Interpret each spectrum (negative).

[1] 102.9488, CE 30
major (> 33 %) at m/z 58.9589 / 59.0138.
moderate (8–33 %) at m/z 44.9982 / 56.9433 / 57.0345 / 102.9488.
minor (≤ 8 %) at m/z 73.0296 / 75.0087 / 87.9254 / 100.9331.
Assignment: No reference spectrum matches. No confident formula. Mass differences fit CO2 to 58.9589. Eluted at 0.4 min.

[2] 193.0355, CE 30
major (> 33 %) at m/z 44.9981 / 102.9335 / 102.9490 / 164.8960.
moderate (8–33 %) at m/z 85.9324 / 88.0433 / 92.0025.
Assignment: The ion is C6H9O7-. This scan alone may not settle the call. Some main peaks are unassigned, so the spectrum may be mixed. Eluted at 0.4 min.

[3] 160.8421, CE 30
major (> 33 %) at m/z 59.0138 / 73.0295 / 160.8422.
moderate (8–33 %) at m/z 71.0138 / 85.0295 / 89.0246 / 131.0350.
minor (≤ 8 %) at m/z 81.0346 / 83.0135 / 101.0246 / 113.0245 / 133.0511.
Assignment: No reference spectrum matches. No confident formula. The spectrum may be mixed. Eluted at 0.4 min.

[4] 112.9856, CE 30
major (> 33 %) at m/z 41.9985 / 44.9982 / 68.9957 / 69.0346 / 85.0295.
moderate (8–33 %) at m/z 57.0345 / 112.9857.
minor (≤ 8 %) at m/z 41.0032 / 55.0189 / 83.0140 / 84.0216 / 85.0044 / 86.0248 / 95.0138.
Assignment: The ion is C2F3O2-. Some main peaks are unassigned, so the spectrum may be mixed. The spectrum may be mixed. Eluted at 0.4 min.

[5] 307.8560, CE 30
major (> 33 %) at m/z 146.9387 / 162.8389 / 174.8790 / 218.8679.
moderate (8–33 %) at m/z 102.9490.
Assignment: Reads as inorganic or metal-containing ion. Confidence 0.80. Eluted at 0.4 min.

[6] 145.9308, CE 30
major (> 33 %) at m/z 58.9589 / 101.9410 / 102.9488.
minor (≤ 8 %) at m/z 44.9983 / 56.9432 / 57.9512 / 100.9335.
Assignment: Reads as inorganic or metal-containing ion. Confidence 0.80. Eluted at 0.4 min.

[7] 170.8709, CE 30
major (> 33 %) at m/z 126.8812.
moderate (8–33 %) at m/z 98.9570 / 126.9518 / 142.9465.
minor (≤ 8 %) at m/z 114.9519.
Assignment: Reads as inorganic or metal-containing ion. Confidence 0.80. Eluted at 0.4 min.

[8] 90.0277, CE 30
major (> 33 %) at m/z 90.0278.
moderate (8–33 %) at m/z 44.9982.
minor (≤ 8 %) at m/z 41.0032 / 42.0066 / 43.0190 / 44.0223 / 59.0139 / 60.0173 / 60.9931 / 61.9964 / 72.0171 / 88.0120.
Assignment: The ion is C3H5O3-. What was isolated is the M+1 isotope of that ion. Confidence 0.96. Eluted at 0.4 min.

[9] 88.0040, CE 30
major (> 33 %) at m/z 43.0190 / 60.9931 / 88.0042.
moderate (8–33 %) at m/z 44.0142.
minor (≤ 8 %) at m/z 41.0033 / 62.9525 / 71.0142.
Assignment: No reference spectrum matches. No confident formula. Mass differences fit HCN to 60.9931, CO2 to 44.0142. Small ions: 41.0033 C2HO-. Eluted at 0.4 min.

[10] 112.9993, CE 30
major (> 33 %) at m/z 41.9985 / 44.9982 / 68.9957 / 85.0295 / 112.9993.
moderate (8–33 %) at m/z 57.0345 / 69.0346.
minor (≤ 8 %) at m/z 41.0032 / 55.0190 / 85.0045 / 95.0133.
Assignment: Ion C3HN2O3-, likely [M-H]- of C3H2N2O3; structure open. The spectrum may be mixed. Eluted at 0.4 min.

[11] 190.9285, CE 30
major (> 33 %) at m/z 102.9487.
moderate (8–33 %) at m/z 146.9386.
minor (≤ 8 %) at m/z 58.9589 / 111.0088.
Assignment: Reads as inorganic or metal-containing ion. Confidence 0.80. Eluted at 0.4 min.

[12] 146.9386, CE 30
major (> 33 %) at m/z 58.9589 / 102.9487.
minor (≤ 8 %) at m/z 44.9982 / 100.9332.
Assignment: Probably not a sample metabolite as such: iron adduct ion, FeC2H3O4-. Confidence 0.97. Eluted at 0.4 min.

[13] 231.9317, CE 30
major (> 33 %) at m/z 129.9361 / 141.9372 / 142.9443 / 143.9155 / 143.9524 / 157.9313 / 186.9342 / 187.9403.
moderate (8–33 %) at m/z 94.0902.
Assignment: Reads as inorganic or metal-containing ion. Confidence 0.80. Eluted at 0.4 min.

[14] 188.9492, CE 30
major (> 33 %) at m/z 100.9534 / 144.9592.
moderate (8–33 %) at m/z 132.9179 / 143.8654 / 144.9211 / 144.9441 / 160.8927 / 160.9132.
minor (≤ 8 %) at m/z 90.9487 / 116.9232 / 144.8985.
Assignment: Reads as inorganic or metal-containing ion. Confidence 0.80. The spectrum may be mixed. Eluted at 0.4 min.

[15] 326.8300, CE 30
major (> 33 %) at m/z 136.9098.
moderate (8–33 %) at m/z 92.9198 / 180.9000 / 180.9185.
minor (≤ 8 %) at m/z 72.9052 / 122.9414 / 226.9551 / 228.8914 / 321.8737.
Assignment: Reads as inorganic or metal-containing ion. Confidence 0.80. Eluted at 0.4 min.

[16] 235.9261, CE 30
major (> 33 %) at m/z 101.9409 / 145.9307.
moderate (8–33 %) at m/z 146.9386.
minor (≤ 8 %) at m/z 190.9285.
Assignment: Reads as inorganic or metal-containing ion. Confidence 0.80. Eluted at 0.5 min.

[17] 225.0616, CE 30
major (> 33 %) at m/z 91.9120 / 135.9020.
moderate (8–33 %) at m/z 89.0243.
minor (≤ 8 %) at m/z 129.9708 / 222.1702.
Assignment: Best ion formula, uncertain: C7H13O8-. Some main peaks are unassigned, so the spectrum may be mixed. Eluted at 0.5 min.

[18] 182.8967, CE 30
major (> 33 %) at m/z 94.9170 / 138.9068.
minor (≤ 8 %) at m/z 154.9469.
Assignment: Reads as inorganic or metal-containing ion. Confidence 0.80. Eluted at 0.5 min.

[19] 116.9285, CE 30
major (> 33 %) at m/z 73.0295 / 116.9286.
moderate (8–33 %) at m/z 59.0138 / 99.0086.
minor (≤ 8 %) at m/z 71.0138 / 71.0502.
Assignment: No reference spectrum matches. No confident formula. The spectrum may be mixed. Eluted at 0.5 min.

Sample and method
Organism: Lacticaseibacillus casei
Acquired on: Thermo Orbitrap Exploris 120
Treatment: hydrogen peroxide oxidative stress
Genotype: wild type
Material: bacterial cells
Medium: MRS
Time: 2 hours
Method: negative ion mode, reversed phase
Dose: 1.5 mM
Study: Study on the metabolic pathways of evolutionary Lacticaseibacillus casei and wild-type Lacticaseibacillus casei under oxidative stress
